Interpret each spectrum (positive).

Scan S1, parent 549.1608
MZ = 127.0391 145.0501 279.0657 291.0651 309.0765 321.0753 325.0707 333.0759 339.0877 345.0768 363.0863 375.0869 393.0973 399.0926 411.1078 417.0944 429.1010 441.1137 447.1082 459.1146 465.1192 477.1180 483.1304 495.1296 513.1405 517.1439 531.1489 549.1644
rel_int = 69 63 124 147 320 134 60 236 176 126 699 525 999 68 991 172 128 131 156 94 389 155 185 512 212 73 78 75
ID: Composition C26H29O13+; not identified further. Class: Flavonoids. Eluted at 4.3 min.
Peaks: m/z 549.1644 C26H29O13+ (precursor); m/z 531.1489 C26H27O12+; m/z 513.1405 C26H25O11+; m/z 495.1296 C26H23O10+; m/z 483.1304 C25H23O10+; m/z 477.1180 C26H21O9+; m/z 465.1192 C25H21O9+; m/z 459.1146 C19H23O13+; m/z 447.1082 C25H19O8+; m/z 411.1078 C22H19O8+; m/z 399.0926 C17H19O11+; m/z 339.0877 C19H15O6+; m/z 325.0707 C18H13O6+; m/z 321.0753 C19H13O5+; m/z 309.0765 C18H13O5+; m/z 291.0651 C18H11O4+; m/z 279.0657 C17H11O4+; m/z 145.0501 C6H9O4+; m/z 127.0391 C6H7O3+

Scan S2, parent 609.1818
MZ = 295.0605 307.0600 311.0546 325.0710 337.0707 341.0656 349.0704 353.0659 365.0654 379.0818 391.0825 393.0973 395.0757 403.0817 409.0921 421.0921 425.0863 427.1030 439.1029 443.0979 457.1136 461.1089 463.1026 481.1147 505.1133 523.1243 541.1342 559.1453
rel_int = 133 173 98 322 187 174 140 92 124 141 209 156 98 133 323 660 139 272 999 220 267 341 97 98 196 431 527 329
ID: Ion C28H33O15+, likely [M+H]+ of C28H32O15; structure open. Eluted at 4.3 min.
Peaks: m/z 559.1453 C27H27O13+; m/z 541.1342 C27H25O12+; m/z 523.1243 C27H23O11+; m/z 505.1133 C27H21O10+; m/z 481.1147 C25H21O10+; m/z 463.1026 C25H19O9+; m/z 461.1089 C22H21O11+; m/z 457.1136 C23H21O10+; m/z 443.0979 C22H19O10+; m/z 427.1030 C22H19O9+; m/z 353.0659 C19H13O7+; m/z 341.0656 C18H13O7+; m/z 337.0707 C19H13O6+; m/z 325.0710 C18H13O6+; m/z 311.0546 C17H11O6+; m/z 307.0600 C18H11O5+; m/z 295.0605 C17H11O5+

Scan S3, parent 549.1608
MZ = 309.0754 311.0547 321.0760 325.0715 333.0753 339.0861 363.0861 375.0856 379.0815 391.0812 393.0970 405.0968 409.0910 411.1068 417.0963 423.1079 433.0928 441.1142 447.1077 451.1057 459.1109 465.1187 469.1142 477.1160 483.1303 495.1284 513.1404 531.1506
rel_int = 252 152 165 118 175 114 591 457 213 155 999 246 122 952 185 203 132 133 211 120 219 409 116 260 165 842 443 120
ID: Composition C26H29O13+; not identified further. Class: Flavonoids. Eluted at 4.3 min.
Peaks: m/z 531.1506 C26H27O12+; m/z 513.1404 C26H25O11+; m/z 495.1284 C26H23O10+; m/z 483.1303 C25H23O10+; m/z 469.1142 C24H21O10+; m/z 465.1187 C25H21O9+; m/z 447.1077 C25H19O8+; m/z 433.0928 C24H17O8+; m/z 423.1079 C23H19O8+; m/z 417.0963 C24H17O7+; m/z 411.1068 C22H19O8+; m/z 405.0968 C23H17O7+; m/z 339.0861 C19H15O6+; m/z 325.0715 C18H13O6+; m/z 321.0760 C19H13O5+; m/z 311.0547 C17H11O6+; m/z 309.0754 C18H13O5+

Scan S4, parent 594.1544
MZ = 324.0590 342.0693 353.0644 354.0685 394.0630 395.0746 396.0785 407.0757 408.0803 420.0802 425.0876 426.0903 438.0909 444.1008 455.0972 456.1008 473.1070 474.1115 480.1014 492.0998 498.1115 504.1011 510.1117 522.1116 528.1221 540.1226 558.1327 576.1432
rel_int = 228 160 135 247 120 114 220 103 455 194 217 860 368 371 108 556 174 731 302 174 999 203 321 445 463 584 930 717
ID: Ion formula probably C27H29O15+. The selected precursor is its M+1 isotope peak. Eluted at 4.4 min.

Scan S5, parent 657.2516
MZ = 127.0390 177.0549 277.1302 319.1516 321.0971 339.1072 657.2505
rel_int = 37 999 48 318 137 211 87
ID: Tentative formulas, best first: C32H42NaO13+, score 0.53. The first would be C32H42O13 as [M+Na]+. Assuming C32H42NaO13+: fragments: 339.1072 C16H19O8+, 321.0971 C16H17O7+, 319.1516 C16H24NaO5+, 177.0549 C10H9O3+. Eluted at 4.4 min.

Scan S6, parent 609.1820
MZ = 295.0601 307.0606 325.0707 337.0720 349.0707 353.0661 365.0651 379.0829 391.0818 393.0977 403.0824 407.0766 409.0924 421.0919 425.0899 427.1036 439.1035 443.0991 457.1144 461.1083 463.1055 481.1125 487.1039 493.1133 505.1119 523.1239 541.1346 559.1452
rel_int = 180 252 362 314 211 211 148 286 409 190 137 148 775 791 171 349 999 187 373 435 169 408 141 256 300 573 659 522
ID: Ion C28H33O15+, likely [M+H]+ of C28H32O15; structure open. Eluted at 4.4 min.
Peaks: m/z 559.1452 C27H27O13+; m/z 541.1346 C27H25O12+; m/z 523.1239 C27H23O11+; m/z 505.1119 C27H21O10+; m/z 493.1133 C26H21O10+; m/z 481.1125 C25H21O10+; m/z 461.1083 C22H21O11+; m/z 457.1144 C23H21O10+; m/z 443.0991 C22H19O10+; m/z 427.1036 C22H19O9+; m/z 353.0661 C19H13O7+; m/z 337.0720 C19H13O6+; m/z 325.0707 C18H13O6+; m/z 307.0606 C18H11O5+; m/z 295.0601 C17H11O5+

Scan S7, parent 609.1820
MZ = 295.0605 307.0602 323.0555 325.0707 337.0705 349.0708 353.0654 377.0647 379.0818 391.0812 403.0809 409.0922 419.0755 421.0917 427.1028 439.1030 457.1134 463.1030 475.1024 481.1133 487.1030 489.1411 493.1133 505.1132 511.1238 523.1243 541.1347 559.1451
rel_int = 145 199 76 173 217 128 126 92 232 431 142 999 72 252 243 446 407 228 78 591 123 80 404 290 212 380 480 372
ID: Ion C28H33O15+, likely [M+H]+ of C28H32O15; structure open. Eluted at 4.4 min.
Peaks: m/z 559.1451 C27H27O13+; m/z 541.1347 C27H25O12+; m/z 523.1243 C27H23O11+; m/z 511.1238 C26H23O11+; m/z 505.1132 C27H21O10+; m/z 493.1133 C26H21O10+; m/z 489.1411 C24H25O11+; m/z 481.1133 C25H21O10+; m/z 475.1024 C26H19O9+; m/z 463.1030 C25H19O9+; m/z 457.1134 C23H21O10+; m/z 427.1028 C22H19O9+; m/z 353.0654 C19H13O7+; m/z 337.0705 C19H13O6+; m/z 325.0707 C18H13O6+; m/z 323.0555 C18H11O6+; m/z 307.0602 C18H11O5+; m/z 295.0605 C17H11O5+

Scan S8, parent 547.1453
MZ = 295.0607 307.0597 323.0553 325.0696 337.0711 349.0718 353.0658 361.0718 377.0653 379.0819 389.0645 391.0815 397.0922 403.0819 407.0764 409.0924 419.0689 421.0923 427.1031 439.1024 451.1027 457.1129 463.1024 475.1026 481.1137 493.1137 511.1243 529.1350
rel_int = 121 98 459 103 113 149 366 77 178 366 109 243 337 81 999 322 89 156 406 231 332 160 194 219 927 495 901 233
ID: Ion C26H27O13+, likely [M+H]+ of C26H26O13; structure open. Class: Flavonoids. Eluted at 4.4 min.
Peaks: m/z 529.1350 C26H25O12+; m/z 511.1243 C26H23O11+; m/z 493.1137 C26H21O10+; m/z 481.1137 C25H21O10+; m/z 475.1026 C26H19O9+; m/z 463.1024 C25H19O9+; m/z 457.1129 C23H21O10+; m/z 451.1027 C24H19O9+; m/z 439.1024 C23H19O9+; m/z 427.1031 C22H19O9+; m/z 421.0923 C23H17O8+; m/z 409.0924 C22H17O8+; m/z 403.0819 C23H15O7+; m/z 397.0922 C21H17O8+; m/z 379.0819 C21H15O7+; m/z 353.0658 C19H13O7+; m/z 349.0718 C20H13O6+; m/z 337.0711 C19H13O6+; m/z 323.0553 C18H11O6+; m/z 307.0597 C18H11O5+; m/z 295.0607 C17H11O5+
Structure candidates for C26H28O14 [M+H-H2O]+, most likely first: Schaftoside, O=c1cc(-c2ccc(O)cc2)oc2c(C3OCC(O)C(O)C3O)c(O)c(C3OC(CO)C(O)C(O)C3O)c(O)c12: 0.09; Isoschaftoside, O=c1cc(-c2ccc(O)cc2)oc2c(C3OC(CO)C(O)C(O)C3O)c(O)c(C3OCC(O)C(O)C3O)c(O)c12: 0.04; other: 0.87

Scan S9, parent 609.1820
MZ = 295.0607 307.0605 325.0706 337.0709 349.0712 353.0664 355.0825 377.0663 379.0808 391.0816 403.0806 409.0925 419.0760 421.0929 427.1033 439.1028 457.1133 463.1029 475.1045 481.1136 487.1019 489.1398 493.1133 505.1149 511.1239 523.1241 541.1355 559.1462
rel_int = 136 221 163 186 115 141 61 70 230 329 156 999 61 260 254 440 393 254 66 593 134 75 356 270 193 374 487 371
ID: Ion C28H33O15+, likely [M+H]+ of C28H32O15; structure open. Eluted at 4.4 min.
Peaks: m/z 559.1462 C27H27O13+; m/z 541.1355 C27H25O12+; m/z 523.1241 C27H23O11+; m/z 511.1239 C26H23O11+; m/z 505.1149 C27H21O10+; m/z 493.1133 C26H21O10+; m/z 489.1398 C24H25O11+; m/z 481.1136 C25H21O10+; m/z 475.1045 C26H19O9+; m/z 463.1029 C25H19O9+; m/z 457.1133 C23H21O10+; m/z 427.1033 C22H19O9+; m/z 355.0825 C19H15O7+; m/z 353.0664 C19H13O7+; m/z 337.0709 C19H13O6+; m/z 325.0706 C18H13O6+; m/z 307.0605 C18H11O5+; m/z 295.0607 C17H11O5+

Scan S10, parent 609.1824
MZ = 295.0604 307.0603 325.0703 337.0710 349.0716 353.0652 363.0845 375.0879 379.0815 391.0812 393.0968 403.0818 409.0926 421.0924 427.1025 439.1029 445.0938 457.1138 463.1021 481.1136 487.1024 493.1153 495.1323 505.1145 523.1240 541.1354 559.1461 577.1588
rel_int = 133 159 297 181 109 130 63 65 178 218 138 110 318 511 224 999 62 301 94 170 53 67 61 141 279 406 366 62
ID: Ion C28H33O15+, likely [M+H]+ of C28H32O15; structure open. Eluted at 4.4 min.
Peaks: m/z 559.1461 C27H27O13+; m/z 541.1354 C27H25O12+; m/z 523.1240 C27H23O11+; m/z 505.1145 C27H21O10+; m/z 493.1153 C26H21O10+; m/z 481.1136 C25H21O10+; m/z 463.1021 C25H19O9+; m/z 457.1138 C23H21O10+; m/z 445.0938 C25H17O8+; m/z 427.1025 C22H19O9+; m/z 353.0652 C19H13O7+; m/z 337.0710 C19H13O6+; m/z 325.0703 C18H13O6+; m/z 307.0603 C18H11O5+; m/z 295.0604 C17H11O5+

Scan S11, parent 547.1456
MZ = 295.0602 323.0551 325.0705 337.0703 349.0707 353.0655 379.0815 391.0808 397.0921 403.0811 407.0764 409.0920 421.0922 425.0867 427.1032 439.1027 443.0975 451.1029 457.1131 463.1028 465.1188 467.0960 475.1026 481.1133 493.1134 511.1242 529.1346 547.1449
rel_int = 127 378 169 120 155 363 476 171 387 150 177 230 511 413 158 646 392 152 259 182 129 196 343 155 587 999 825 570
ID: Ion C26H27O13+, likely [M+H]+ of C26H26O13; structure open. Class: Flavonoids. Eluted at 4.4 min.
Peaks: m/z 547.1449 C26H27O13+ (precursor); m/z 529.1346 C26H25O12+; m/z 511.1242 C26H23O11+; m/z 493.1134 C26H21O10+; m/z 481.1133 C25H21O10+; m/z 475.1026 C26H19O9+; m/z 465.1188 C25H21O9+; m/z 463.1028 C25H19O9+; m/z 457.1131 C23H21O10+; m/z 451.1029 C24H19O9+; m/z 443.0975 C22H19O10+; m/z 439.1027 C23H19O9+; m/z 427.1032 C22H19O9+; m/z 425.0867 C22H17O9+; m/z 421.0922 C23H17O8+; m/z 409.0920 C22H17O8+; m/z 403.0811 C23H15O7+; m/z 397.0921 C21H17O8+; m/z 379.0815 C21H15O7+; m/z 353.0655 C19H13O7+; m/z 349.0707 C20H13O6+; m/z 337.0703 C19H13O6+; m/z 325.0705 C18H13O6+; m/z 323.0551 C18H11O6+; m/z 295.0602 C17H11O5+
Structure candidates for C26H28O14 [M+H-H2O]+, most likely first: Schaftoside, O=c1cc(-c2ccc(O)cc2)oc2c(C3OCC(O)C(O)C3O)c(O)c(C3OC(CO)C(O)C(O)C3O)c(O)c12: 0.09; Isoschaftoside, O=c1cc(-c2ccc(O)cc2)oc2c(C3OC(CO)C(O)C(O)C3O)c(O)c(C3OCC(O)C(O)C3O)c(O)c12: 0.04; other: 0.87

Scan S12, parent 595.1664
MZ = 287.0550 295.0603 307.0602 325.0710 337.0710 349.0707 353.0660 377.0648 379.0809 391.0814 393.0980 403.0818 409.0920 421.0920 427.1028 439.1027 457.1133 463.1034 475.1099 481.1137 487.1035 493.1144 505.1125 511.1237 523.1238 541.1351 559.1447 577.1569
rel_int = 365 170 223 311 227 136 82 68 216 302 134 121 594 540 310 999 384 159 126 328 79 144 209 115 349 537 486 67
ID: Composition C27H31O15+; not identified further. Eluted at 4.4 min.
Peaks: m/z 577.1569 C27H29O14+; m/z 559.1447 C27H27O13+; m/z 541.1351 C27H25O12+; m/z 523.1238 C27H23O11+; m/z 511.1237 C26H23O11+; m/z 505.1125 C27H21O10+; m/z 493.1144 C26H21O10+; m/z 481.1137 C25H21O10+; m/z 475.1099 C19H23O14+; m/z 463.1034 C25H19O9+; m/z 457.1133 C23H21O10+; m/z 427.1028 C22H19O9+; m/z 353.0660 C19H13O7+; m/z 337.0710 C19H13O6+; m/z 325.0710 C18H13O6+; m/z 307.0602 C18H11O5+; m/z 295.0603 C17H11O5+; m/z 287.0550 C15H11O6+

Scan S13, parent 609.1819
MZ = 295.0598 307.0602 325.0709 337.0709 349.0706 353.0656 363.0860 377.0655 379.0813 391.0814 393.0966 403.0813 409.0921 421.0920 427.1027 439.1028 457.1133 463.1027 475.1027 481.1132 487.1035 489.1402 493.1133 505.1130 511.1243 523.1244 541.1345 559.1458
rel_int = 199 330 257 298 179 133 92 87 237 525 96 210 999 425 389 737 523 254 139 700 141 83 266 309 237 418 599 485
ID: Ion C28H33O15+, likely [M+H]+ of C28H32O15; structure open. Eluted at 4.4 min.
Peaks: m/z 559.1458 C27H27O13+; m/z 541.1345 C27H25O12+; m/z 523.1244 C27H23O11+; m/z 511.1243 C26H23O11+; m/z 505.1130 C27H21O10+; m/z 493.1133 C26H21O10+; m/z 489.1402 C24H25O11+; m/z 481.1132 C25H21O10+; m/z 475.1027 C26H19O9+; m/z 463.1027 C25H19O9+; m/z 457.1133 C23H21O10+; m/z 427.1027 C22H19O9+; m/z 353.0656 C19H13O7+; m/z 337.0709 C19H13O6+; m/z 325.0709 C18H13O6+; m/z 307.0602 C18H11O5+; m/z 295.0598 C17H11O5+

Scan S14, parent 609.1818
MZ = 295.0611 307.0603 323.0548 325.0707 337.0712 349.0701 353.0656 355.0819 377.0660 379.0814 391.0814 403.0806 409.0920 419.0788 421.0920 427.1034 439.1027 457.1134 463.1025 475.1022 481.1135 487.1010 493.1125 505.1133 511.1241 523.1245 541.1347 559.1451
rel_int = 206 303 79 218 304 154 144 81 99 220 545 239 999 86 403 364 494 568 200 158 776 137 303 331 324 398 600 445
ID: Ion C28H33O15+, likely [M+H]+ of C28H32O15; structure open. Eluted at 4.5 min.
Peaks: m/z 559.1451 C27H27O13+; m/z 541.1347 C27H25O12+; m/z 523.1245 C27H23O11+; m/z 511.1241 C26H23O11+; m/z 505.1133 C27H21O10+; m/z 493.1125 C26H21O10+; m/z 481.1135 C25H21O10+; m/z 475.1022 C26H19O9+; m/z 463.1025 C25H19O9+; m/z 457.1134 C23H21O10+; m/z 427.1034 C22H19O9+; m/z 355.0819 C19H15O7+; m/z 353.0656 C19H13O7+; m/z 337.0712 C19H13O6+; m/z 325.0707 C18H13O6+; m/z 323.0548 C18H11O6+; m/z 307.0603 C18H11O5+; m/z 295.0611 C17H11O5+

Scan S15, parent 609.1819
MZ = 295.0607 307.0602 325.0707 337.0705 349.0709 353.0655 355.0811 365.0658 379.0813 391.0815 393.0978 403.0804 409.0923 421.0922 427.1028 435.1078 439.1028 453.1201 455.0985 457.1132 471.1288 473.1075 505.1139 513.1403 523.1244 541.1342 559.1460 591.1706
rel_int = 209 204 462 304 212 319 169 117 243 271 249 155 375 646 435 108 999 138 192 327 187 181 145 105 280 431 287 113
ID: Ion C28H33O15+, likely [M+H]+ of C28H32O15; structure open. Eluted at 4.5 min.
Peaks: m/z 591.1706 C28H31O14+; m/z 559.1460 C27H27O13+; m/z 541.1342 C27H25O12+; m/z 523.1244 C27H23O11+; m/z 513.1403 C26H25O11+; m/z 505.1139 C27H21O10+; m/z 473.1075 C23H21O11+; m/z 471.1288 C24H23O10+; m/z 457.1132 C23H21O10+; m/z 427.1028 C22H19O9+; m/z 355.0811 C19H15O7+; m/z 353.0655 C19H13O7+; m/z 337.0705 C19H13O6+; m/z 325.0707 C18H13O6+; m/z 307.0602 C18H11O5+; m/z 295.0607 C17H11O5+

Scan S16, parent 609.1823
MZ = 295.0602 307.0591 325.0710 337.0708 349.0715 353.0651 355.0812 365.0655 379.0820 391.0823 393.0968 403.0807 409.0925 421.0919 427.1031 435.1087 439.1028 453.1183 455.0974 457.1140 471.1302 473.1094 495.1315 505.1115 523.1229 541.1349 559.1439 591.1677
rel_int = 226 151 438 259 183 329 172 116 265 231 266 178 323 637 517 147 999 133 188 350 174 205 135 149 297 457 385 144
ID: Ion C28H33O15+, likely [M+H]+ of C28H32O15; structure open. Eluted at 4.5 min.

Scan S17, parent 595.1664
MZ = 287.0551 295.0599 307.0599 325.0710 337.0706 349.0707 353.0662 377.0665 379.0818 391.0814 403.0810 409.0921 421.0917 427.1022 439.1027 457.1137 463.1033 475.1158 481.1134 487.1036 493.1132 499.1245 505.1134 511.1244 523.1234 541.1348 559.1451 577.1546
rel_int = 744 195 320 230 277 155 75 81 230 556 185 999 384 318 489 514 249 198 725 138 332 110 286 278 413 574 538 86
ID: Composition C27H31O15+; not identified further. Eluted at 4.5 min.
Peaks: m/z 577.1546 C27H29O14+; m/z 559.1451 C27H27O13+; m/z 541.1348 C27H25O12+; m/z 523.1234 C27H23O11+; m/z 511.1244 C26H23O11+; m/z 505.1134 C27H21O10+; m/z 499.1245 C25H23O11+; m/z 493.1132 C26H21O10+; m/z 481.1134 C25H21O10+; m/z 463.1033 C25H19O9+; m/z 457.1137 C23H21O10+; m/z 427.1022 C22H19O9+; m/z 353.0662 C19H13O7+; m/z 337.0706 C19H13O6+; m/z 325.0710 C18H13O6+; m/z 307.0599 C18H11O5+; m/z 295.0599 C17H11O5+; m/z 287.0551 C15H11O6+

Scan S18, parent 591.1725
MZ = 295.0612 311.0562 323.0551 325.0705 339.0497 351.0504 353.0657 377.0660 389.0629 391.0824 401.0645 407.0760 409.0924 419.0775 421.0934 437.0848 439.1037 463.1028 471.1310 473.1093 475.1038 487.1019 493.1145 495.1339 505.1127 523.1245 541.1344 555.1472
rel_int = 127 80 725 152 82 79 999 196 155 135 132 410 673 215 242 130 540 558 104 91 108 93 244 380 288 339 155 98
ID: Ion formula probably C28H31O14+. This ion alone may not settle the call. Eluted at 4.5 min.
Peaks: m/z 541.1344 C27H25O12+; m/z 523.1245 C27H23O11+; m/z 505.1127 C27H21O10+; m/z 493.1145 C26H21O10+; m/z 487.1019 C27H19O9+; m/z 475.1038 C26H19O9+; m/z 473.1093 C23H21O11+; m/z 471.1310 C24H23O10+; m/z 463.1028 C25H19O9+; m/z 439.1037 C23H19O9+; m/z 409.0924 C22H17O8+; m/z 353.0657 C19H13O7+; m/z 351.0504 C19H11O7+; m/z 339.0497 C18H11O7+; m/z 325.0705 C18H13O6+; m/z 323.0551 C18H11O6+; m/z 311.0562 C17H11O6+; m/z 295.0612 C17H11O5+

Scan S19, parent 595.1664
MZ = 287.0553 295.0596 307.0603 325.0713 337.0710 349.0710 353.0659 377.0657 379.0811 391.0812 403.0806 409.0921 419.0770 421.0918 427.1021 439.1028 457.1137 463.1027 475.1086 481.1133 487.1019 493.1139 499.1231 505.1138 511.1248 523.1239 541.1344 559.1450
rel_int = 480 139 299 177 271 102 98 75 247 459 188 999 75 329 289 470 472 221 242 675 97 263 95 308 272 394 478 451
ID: Composition C27H31O15+; not identified further. Eluted at 4.5 min.
Peaks: m/z 559.1450 C27H27O13+; m/z 541.1344 C27H25O12+; m/z 523.1239 C27H23O11+; m/z 511.1248 C26H23O11+; m/z 505.1138 C27H21O10+; m/z 499.1231 C25H23O11+; m/z 493.1139 C26H21O10+; m/z 481.1133 C25H21O10+; m/z 475.1086 C19H23O14+; m/z 463.1027 C25H19O9+; m/z 457.1137 C23H21O10+; m/z 427.1021 C22H19O9+; m/z 353.0659 C19H13O7+; m/z 337.0710 C19H13O6+; m/z 325.0713 C18H13O6+; m/z 307.0603 C18H11O5+; m/z 295.0596 C17H11O5+; m/z 287.0553 C15H11O6+

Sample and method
Organism or sample type: Mucuna pruriens
Instrument: Orbitrap Fusion
Setting: botanical garden, adult live plants
Material: leaf
Study: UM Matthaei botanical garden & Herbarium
